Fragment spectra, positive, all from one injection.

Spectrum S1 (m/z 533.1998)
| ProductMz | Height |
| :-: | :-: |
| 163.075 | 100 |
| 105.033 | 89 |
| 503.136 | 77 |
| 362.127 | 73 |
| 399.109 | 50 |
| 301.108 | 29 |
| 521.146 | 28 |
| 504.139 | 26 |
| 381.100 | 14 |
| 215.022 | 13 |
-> Ion formula probably C26H26FN8O4+. The call may need more than this one scan. It comes off at 6.8 min.
Candidates for C26H25FN8O4 [M+H]+, with the chance of each: C#CCN(Cc1cc2c(=O)[nH]c(C)nc2cc1C)c1ccc(C(=O)NC(CCc2nn[nH]n2)C(=O)O)c(F)c1 (0.43) | other (0.57)

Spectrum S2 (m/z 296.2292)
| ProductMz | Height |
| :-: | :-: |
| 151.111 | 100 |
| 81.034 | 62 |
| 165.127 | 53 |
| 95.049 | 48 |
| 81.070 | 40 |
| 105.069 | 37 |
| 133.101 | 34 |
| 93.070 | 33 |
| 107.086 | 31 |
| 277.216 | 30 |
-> Tentatively the lipid FA 18:3;O (C18H30O3, [M+H]+). What was isolated is the M+1 isotope of that ion. It comes off at 6.8 min.

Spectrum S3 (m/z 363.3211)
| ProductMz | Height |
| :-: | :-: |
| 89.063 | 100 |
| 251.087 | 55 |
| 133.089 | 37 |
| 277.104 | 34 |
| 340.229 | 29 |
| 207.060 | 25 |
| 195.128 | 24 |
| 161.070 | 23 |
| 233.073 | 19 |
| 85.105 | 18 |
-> Ion formula probably C22H44NaO2+. This ion alone may not settle the call. It comes off at 7.4 min.

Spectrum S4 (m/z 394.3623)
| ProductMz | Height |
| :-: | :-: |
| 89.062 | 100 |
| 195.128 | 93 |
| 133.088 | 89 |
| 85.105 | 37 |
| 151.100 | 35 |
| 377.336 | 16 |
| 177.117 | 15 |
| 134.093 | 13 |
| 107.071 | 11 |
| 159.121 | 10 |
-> Precursor loses NH3 to 377.336. It comes off at 7.6 min.

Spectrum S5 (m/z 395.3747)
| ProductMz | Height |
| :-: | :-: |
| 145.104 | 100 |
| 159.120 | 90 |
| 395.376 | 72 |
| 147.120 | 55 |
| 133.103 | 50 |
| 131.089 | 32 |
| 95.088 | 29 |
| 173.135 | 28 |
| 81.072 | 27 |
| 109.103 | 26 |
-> Not annotated. It comes off at 7.9 min.

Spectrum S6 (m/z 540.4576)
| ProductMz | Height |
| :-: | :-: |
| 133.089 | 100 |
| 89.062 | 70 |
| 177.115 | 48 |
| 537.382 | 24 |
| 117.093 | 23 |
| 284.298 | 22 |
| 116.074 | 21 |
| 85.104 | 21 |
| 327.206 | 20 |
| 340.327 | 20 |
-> Ion formula probably C32H62NO5+. This scan alone may not settle the call. It comes off at 7.9 min.

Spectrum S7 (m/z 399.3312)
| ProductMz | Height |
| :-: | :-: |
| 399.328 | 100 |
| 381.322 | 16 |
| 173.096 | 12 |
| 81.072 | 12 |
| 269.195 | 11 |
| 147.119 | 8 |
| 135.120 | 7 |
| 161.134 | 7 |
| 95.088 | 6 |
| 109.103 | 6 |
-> Precursor loses H2O to 381.322. It comes off at 8.2 min.

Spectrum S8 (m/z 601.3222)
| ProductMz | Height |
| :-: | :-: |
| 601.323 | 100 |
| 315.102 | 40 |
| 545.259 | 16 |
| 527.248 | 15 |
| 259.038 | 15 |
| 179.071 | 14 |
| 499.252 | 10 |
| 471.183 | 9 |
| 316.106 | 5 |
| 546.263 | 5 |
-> Precursor loses C4H8 to 545.259. Ranked ion formulas (unconfirmed): C30H49O12+ (92% of fragment height). It comes off at 8.3 min.

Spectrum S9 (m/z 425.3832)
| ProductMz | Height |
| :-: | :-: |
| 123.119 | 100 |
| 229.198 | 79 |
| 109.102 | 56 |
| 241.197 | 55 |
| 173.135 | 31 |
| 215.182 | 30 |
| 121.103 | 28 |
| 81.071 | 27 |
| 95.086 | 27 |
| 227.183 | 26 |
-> Low-mass fragments fit 109.102 C8H13+, 95.086 C7H11+. It comes off at 8.6 min.

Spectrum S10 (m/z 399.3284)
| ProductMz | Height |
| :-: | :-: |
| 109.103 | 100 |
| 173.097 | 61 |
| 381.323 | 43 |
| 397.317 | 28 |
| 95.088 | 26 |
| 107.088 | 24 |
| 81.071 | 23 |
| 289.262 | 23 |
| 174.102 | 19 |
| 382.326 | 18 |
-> Not annotated. It comes off at 8.7 min.

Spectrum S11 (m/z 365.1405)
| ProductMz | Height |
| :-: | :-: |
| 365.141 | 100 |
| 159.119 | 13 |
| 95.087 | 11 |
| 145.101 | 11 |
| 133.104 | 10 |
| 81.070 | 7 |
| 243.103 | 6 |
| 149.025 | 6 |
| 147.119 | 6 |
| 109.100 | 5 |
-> Low-mass fragments fit 145.101 C11H13+, 95.087 C7H11+, 81.070 C6H9+. Ranked ion formulas (unconfirmed): C20H21N4OS+ (91% of fragment height). It comes off at 8.8 min.

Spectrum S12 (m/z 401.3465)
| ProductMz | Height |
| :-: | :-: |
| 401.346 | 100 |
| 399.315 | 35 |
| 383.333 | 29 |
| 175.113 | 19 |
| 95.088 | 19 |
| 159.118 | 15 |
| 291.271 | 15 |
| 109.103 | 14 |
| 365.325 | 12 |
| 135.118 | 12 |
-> Precursor loses H2O to 383.333, 2 H2O to 365.325. It comes off at 9.0 min.

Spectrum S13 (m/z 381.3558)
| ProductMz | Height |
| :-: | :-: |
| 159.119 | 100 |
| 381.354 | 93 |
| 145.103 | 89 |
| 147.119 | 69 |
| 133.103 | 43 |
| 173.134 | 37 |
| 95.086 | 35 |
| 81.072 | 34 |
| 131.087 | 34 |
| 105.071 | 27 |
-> Low-mass fragments fit 95.086 C7H11+. It comes off at 9.0 min.

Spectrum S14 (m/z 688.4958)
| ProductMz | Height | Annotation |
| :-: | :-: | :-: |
| 447.296 | 100 | C23H43O8+ |
| 505.344 | 99 |  |
| 175.135 | 87 |  |
| 227.130 | 78 |  |
| 389.255 | 75 | C20H37O7+ |
| 117.093 | 71 |  |
| 331.214 | 46 |  |
| 483.375 | 44 |  |
| 313.202 | 43 | C17H29O5+ |
| 397.229 | 40 |  |
-> Ion formula probably C37H70NO10+. This ion alone may not settle the call. It comes off at 9.0 min.

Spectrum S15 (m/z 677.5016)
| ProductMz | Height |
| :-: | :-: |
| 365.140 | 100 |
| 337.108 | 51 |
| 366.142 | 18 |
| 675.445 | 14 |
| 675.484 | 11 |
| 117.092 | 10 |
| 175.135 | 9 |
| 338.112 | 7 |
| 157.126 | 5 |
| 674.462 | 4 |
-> Ion formula probably C37H70N2NaO7+. This scan alone may not settle the call. It comes off at 9.1 min.

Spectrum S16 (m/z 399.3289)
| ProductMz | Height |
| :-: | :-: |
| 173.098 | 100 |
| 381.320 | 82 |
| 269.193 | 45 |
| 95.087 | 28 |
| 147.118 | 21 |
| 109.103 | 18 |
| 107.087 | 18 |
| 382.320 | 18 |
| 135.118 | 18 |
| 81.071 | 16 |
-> Precursor loses H2O to 381.320. Low-mass fragments fit 135.118 C10H15+. It comes off at 9.2 min.

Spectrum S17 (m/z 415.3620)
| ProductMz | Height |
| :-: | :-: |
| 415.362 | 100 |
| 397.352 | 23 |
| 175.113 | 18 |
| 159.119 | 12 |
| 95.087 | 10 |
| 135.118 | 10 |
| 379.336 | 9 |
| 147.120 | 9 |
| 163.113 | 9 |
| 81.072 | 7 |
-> Precursor loses H2O to 397.352. Low-mass fragments fit 135.118 C10H15+. It comes off at 9.2 min.

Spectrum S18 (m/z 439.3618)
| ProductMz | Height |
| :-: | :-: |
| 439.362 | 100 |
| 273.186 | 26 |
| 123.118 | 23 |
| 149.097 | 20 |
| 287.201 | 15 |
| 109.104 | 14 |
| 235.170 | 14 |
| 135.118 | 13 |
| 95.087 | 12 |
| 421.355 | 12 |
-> Low-mass fragments fit 135.118 C10H15+. It comes off at 9.2 min.

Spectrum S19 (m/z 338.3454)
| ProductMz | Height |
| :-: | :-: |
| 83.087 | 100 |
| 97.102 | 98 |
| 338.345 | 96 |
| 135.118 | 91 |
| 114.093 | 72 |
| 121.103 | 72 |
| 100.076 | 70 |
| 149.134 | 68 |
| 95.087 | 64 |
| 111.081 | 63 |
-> Low-mass fragments fit 111.081 C7H11O+, 100.076 C5H10NO+, 95.087 C7H11+. It comes off at 9.2 min.

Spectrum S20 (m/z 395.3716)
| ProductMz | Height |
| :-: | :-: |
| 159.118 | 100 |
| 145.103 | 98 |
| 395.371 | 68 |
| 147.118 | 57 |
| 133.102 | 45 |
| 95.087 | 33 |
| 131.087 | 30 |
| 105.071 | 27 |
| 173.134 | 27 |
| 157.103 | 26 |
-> Low-mass fragments fit 95.087 C7H11+. It comes off at 9.3 min.

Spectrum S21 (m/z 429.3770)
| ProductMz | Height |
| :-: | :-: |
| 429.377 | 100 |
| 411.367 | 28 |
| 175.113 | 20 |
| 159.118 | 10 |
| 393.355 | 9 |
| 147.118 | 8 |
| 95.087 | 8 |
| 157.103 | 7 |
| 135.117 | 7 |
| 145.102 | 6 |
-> Precursor loses H2O to 411.367, 2 H2O to 393.355. Low-mass fragments fit 135.117 C10H15+, 95.087 C7H11+. It comes off at 9.4 min.

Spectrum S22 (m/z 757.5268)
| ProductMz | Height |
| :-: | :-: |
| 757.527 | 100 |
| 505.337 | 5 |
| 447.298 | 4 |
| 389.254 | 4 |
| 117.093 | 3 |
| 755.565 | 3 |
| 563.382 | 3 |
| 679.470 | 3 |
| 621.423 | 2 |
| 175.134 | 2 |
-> Ion formula probably C42H75N2NaO6P+. This ion alone may not settle the call. It comes off at 9.5 min.

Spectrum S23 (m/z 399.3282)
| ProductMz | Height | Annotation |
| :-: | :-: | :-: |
| 173.098 | 100 |  |
| 381.317 | 54 | C27H41O+ (loss of H2O) |
| 269.191 | 42 | C19H25O+ |
| 382.320 | 17 |  |
| 363.306 | 14 | C27H39+ (loss of 2 H2O) |
| 95.086 | 14 | C7H11+ |
| 109.100 | 13 | C8H13+ |
| 107.086 | 12 | C8H11+ |
| 161.097 | 12 |  |
| 174.101 | 10 |  |
-> Ion formula probably C27H43O2+. Class: Steroids and steroid derivatives. This scan alone may not settle the call. It comes off at 9.5 min.
Candidates for C27H42O2 [M+H]+, with the chance of each: CC(C)CCCC(C)C1CCC2C3=C(CCC21C)C1(C)CCC(O)CC1=CC3=O (0.09) | CC(C)CCCC(C)C1CCC2C3C=CC4=CC(=O)C(O)CC4(C)C3CCC12C (0.03) | other (0.88)

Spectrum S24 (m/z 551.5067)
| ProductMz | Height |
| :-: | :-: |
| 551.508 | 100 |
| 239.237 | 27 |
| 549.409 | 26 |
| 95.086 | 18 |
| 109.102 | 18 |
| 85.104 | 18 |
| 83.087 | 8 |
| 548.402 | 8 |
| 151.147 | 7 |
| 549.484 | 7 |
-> Low-mass fragments fit 109.102 C8H13+, 95.086 C7H11+. It comes off at 9.6 min.

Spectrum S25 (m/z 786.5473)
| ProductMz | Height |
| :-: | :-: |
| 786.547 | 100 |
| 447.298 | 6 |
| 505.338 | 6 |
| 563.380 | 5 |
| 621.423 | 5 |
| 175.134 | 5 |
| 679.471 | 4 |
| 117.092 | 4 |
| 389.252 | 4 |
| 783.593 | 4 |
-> Low-mass fragments fit 117.092 C6H13O2+. It comes off at 9.6 min.

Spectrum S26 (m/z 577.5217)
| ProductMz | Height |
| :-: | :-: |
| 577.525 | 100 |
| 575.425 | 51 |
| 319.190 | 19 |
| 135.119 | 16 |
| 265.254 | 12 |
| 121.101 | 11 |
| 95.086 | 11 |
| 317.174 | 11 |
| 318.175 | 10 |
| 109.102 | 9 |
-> Low-mass fragments fit 121.101 C9H13+, 109.102 C8H13+, 95.086 C7H11+. It comes off at 9.7 min.

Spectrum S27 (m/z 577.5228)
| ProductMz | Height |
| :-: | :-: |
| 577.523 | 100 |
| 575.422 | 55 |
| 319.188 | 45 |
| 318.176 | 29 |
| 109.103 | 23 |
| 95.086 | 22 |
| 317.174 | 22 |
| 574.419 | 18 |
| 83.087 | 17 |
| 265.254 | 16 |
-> Low-mass fragments fit 95.086 C7H11+. It comes off at 9.7 min.

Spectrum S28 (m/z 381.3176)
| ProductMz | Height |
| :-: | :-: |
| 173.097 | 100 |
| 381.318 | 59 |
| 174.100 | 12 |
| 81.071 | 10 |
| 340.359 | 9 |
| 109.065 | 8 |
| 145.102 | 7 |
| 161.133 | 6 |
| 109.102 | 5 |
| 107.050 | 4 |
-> Low-mass fragments fit 109.065 C7H9O+. Ranked ion formulas (unconfirmed): C24H45OS+ (62% of fragment height). It comes off at 9.8 min.

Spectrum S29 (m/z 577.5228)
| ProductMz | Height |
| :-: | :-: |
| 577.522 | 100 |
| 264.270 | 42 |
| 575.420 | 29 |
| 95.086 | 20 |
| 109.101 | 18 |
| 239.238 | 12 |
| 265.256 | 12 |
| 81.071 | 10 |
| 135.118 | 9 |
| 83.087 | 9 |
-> Low-mass fragments fit 109.101 C8H13+, 95.086 C7H11+, 83.087 C6H11+. It comes off at 9.8 min.

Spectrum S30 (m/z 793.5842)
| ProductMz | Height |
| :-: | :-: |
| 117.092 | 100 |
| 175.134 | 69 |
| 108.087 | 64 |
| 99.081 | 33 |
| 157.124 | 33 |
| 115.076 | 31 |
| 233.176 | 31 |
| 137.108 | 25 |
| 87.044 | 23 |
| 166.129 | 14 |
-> Low-mass fragments fit 137.108 C8H13N2+, 117.092 C6H13O2+, 115.076 C6H11O2+, 99.081 C6H11O+, 87.044 C4H7O2+. It comes off at 9.8 min.

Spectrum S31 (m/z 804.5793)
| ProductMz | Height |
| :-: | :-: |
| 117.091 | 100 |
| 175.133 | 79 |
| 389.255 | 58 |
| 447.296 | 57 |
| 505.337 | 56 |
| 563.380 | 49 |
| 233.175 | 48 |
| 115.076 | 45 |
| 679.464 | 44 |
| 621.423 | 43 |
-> No confident match or formula. It comes off at 9.9 min.

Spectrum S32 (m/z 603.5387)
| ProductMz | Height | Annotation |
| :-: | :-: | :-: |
| 603.537 | 100 | precursor |
| 601.481 | 17 |  |
| 265.253 | 16 | C18H33O+ |
| 95.087 | 14 |  |
| 236.239 | 14 |  |
| 317.173 | 14 |  |
| 121.102 | 14 | C9H13+ |
| 149.132 | 12 | C11H17+ |
| 135.116 | 12 | C10H15+ |
| 601.443 | 11 |  |
-> Likely formula C36H72N2O3 ([M+Na]+, ion C36H72N2NaO3+). This ion alone may not settle the call. It comes off at 10.0 min.

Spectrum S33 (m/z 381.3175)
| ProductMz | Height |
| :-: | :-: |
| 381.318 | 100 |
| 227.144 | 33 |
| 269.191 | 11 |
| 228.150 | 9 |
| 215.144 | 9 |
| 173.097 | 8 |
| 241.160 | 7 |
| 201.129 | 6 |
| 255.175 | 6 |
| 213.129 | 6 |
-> Ranked ion formulas (unconfirmed): C24H45OS+ (81% of fragment height). It comes off at 10.0 min.

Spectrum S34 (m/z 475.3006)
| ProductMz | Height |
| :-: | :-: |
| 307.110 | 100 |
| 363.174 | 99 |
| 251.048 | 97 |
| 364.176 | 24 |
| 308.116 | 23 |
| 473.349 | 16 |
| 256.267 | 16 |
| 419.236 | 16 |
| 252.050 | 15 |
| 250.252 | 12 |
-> Likely formula C28H43O4P ([M+H]+, ion C28H44O4P+). It comes off at 10.0 min.

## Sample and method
Organism: Homo sapiens
Instrument: maXis
Preparation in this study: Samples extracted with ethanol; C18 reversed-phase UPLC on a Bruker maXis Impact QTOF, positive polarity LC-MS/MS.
Material: feces
Clinical group: healthy late preterm infant
Method: C18 RP-UPLC maXis Impact positive mode
Tags: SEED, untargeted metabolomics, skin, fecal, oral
